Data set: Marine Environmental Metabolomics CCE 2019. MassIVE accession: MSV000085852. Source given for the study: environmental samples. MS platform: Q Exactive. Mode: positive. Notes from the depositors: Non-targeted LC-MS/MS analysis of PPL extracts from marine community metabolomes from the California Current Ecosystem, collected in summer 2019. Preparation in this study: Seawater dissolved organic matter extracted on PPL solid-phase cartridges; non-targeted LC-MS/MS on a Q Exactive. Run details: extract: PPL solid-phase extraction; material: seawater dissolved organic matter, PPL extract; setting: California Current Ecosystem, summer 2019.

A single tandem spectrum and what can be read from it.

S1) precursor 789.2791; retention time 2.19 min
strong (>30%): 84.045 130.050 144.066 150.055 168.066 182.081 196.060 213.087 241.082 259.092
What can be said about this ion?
Tentative composition C31H45N6O18+. Estimated probability 0.50.
Peak formulas, by exact mass: 259.092: C10H15N2O6+; 241.082: C10H13N2O5+; 213.087: C9H13N2O4+; 196.060: C9H10NO4+; 182.081: C9H12NO3+; 168.066: C8H10NO3+; 150.055: C8H8NO2+; 144.066: C6H10NO3+; 130.050: C5H8NO3+; 84.045: C4H6NO+
